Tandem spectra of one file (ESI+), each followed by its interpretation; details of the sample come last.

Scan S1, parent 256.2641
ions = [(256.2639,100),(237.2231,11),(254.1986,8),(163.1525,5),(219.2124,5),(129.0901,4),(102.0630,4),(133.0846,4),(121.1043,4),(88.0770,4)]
Ion formula probably C16H34NO+. A better scan would help confirm this. RT = 594 s

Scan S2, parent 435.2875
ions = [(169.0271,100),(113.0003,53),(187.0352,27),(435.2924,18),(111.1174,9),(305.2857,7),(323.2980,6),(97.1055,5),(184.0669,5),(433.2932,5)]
Candidate ion formulas, none certain: C22H44O6P+, score 0.44. Small ions: 111.1174 C8H15+. RT = 605 s

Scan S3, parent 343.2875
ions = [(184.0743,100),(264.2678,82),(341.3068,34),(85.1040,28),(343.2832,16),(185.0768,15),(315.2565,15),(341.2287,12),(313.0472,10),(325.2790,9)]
Precursor loses C2H4 to 315.2565. RT = 621 s

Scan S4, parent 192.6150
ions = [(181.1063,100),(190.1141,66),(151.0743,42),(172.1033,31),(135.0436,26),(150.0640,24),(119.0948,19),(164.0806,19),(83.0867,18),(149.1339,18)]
Unassigned. RT = 608 s

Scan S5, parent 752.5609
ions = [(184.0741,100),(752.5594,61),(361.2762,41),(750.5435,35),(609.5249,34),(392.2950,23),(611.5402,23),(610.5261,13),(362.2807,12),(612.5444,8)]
Ion formula probably C43H79NO7P+. RT = 692 s.
Peaks: 184.0741 C5H15NO4P+; 611.5402 C41H71O3+; 752.5594 C43H79NO7P+ (precursor)

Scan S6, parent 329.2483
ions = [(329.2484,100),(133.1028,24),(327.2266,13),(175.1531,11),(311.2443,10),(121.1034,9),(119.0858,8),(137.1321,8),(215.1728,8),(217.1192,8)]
Ion formula C22H33O2+; adduct and structure open. RT = 599 s

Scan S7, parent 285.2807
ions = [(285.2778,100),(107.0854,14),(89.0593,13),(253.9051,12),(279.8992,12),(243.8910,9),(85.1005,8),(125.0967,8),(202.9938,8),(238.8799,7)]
Unassigned. RT = 688 s

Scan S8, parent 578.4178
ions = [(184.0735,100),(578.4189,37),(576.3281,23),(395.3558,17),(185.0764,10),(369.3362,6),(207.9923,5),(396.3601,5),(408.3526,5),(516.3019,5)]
Tentatively the lipid PC O-22:1 (C30H60NO7P, [M+H]+). RT = 593 s.
Peaks: 184.0735 C5H15NO4P+; 369.3362 C23H45O3+; 395.3558 C28H45N+•; 578.4189 C30H61NO7P+ (precursor)

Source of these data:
Source: Mus musculus
Mass spectrometer: Bruker impact HD (Q-TOF)
Preparation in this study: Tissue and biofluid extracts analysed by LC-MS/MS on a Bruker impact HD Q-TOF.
Sample: material: colon; treatment: poly(I:C) (maternal immune stimulation); time: embryonic day 17.5
Title: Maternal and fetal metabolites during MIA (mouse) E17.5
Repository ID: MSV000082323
